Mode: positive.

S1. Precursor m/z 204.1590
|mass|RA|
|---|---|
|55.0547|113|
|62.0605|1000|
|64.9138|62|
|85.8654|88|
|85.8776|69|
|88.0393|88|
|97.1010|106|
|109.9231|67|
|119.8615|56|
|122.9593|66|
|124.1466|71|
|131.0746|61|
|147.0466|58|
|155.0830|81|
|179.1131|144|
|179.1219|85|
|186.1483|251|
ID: Mass differences fit H2O to 186.1483. Small ions: 97.1010 C7H13+, 88.0393 C3H6NO2+. No formula scored well. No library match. Retention time: 495 s.

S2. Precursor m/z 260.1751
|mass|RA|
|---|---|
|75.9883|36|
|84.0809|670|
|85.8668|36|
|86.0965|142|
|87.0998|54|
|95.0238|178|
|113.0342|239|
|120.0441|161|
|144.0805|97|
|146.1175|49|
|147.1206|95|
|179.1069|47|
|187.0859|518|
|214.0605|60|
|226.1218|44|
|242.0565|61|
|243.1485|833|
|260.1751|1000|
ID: Tentatively Primaquine, COc1cc(NC(C)CCCN)c2ncccc2c1 or a related isomer (C15H21N3O, [M+H]+). Retention time: 497 s.
Structure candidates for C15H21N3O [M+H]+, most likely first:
- Primaquine, COc1cc(NC(C)CCCN)c2ncccc2c1: 47%
- 1-N-(6-methoxyquinolin-8-yl)pentane-1,4-diamine, COc1cc(NCCCC(C)N)c2ncccc2c1: 11%
- something else: 42%
Assigned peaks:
- m/z 84.0809 C5H10N+
- m/z 86.0965 C5H12N+
- m/z 95.0238 C4H3N2O+
- m/z 120.0441 C7H6NO+
- m/z 144.0805 C10H10N+
- m/z 187.0859 C11H11N2O+ loss of C4H11N
- m/z 243.1485 C15H19N2O+ loss of NH3
- m/z 260.1751 C15H22N3O+ (precursor)

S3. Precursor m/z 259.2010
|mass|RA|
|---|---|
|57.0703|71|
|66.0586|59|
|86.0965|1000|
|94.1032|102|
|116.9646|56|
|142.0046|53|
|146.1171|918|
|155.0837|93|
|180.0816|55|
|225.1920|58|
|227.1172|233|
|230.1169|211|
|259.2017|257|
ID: Likely formula C13H26N2O3 ([M+H]+, ion C13H27N2O3+). A better scan would help confirm this. Retention time: 499 s.
Structure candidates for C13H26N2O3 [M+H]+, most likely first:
- Leu-leu-ome, COC(=O)C(CC(C)C)NC(=O)C(N)CC(C)C: 10%
- methyl 2-(3-isopentylureido)-3-methylpentanoate, CCC(C)C(NC(=O)NCCC(C)C)C(=O)OC: 7%
- something else: 83%
Assigned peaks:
- m/z 57.0703 C4H9+
- m/z 86.0965 C5H12N+
- m/z 146.1171 C7H16NO2+
- m/z 259.2017 C13H27N2O3+ (precursor)

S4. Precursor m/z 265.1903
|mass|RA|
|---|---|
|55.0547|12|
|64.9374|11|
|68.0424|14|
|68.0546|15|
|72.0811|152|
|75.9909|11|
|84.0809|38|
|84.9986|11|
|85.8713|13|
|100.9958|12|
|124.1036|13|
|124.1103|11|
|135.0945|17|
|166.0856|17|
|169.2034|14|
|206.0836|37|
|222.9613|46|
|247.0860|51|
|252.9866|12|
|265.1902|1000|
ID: Tentative composition C15H25N2O2+. Retention time: 504 s.
Assigned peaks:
- m/z 55.0547 C4H7+
- m/z 72.0811 C4H10N+
- m/z 84.0809 C5H10N+
- m/z 166.0856 C9H12NO2+ loss of C6H13N
- m/z 265.1902 C15H25N2O2+ (precursor)

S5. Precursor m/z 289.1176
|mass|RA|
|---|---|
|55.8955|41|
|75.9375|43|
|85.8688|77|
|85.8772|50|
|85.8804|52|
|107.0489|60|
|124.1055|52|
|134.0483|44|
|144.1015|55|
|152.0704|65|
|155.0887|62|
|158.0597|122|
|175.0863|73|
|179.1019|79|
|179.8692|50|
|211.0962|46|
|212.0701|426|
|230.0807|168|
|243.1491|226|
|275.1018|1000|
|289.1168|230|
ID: Tentative composition C15H17N2O4+. Retention time: 499 s.
Assigned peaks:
- m/z 107.0489 C7H7O+
- m/z 152.0704 C8H10NO2+
- m/z 158.0597 C10H8NO+
- m/z 175.0863 C10H11N2O+
- m/z 211.0962 C11H15O4+ loss of C4H2N2
- m/z 212.0701 C13H10NO2+ loss of C2H7NO2
- m/z 230.0807 C13H12NO3+ loss of C2H5NO
- m/z 275.1018 C14H15N2O4+ loss of CH2
- m/z 289.1168 C15H17N2O4+ (precursor)

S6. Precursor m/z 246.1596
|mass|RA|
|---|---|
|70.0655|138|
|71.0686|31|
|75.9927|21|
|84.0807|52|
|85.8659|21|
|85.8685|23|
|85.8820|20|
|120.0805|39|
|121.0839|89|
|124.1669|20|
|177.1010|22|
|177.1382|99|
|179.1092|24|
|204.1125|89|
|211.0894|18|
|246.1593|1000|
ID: Tentative composition C14H20N3O+. Retention time: 496 s.
Structure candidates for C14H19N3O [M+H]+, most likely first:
- Cc1ccc(-c2nn(C)c(C3CCCN3)c2C)o1: 11%
- something else: 89%
Assigned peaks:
- m/z 70.0655 C4H8N+
- m/z 84.0807 C5H10N+
- m/z 120.0805 C8H10N+
- m/z 177.1010 C10H13N2O+ loss of C4H7N
- m/z 177.1382 C11H17N2+ loss of C3H3NO
- m/z 204.1125 C11H14N3O+ loss of C3H6
- m/z 246.1593 C14H20N3O+ (precursor)

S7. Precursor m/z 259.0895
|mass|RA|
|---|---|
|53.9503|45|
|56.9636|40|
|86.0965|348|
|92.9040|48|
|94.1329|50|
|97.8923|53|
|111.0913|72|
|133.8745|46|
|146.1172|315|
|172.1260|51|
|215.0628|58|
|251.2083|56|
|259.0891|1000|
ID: Candidate ion formulas, none certain: C8H16N2NaO6+ 0.15. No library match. Retention time: 495 s.

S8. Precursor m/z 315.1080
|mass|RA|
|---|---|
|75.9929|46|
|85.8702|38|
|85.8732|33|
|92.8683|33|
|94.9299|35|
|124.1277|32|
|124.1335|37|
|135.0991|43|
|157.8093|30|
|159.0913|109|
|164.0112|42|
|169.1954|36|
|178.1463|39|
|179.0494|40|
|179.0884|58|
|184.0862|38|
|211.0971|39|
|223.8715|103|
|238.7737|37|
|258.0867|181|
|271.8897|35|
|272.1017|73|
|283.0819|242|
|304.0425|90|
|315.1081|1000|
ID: Mass differences fit CH4O to 283.0819, HNCO to 272.1017. Small ions: 159.0913 C10H11N2+. Often a marker: 159.0913 (tryptophan immonium); isomers are possible. No formula scored well. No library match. Retention time: 505 s.

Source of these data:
Sample: method: positive ionization, MS/MS, C18 HPLC-HRMS; run type: pooled QC
Study: Comparative metabolomics with Metaboseek reveals functions of peroxisomal alpha-oxidation in C. elegans
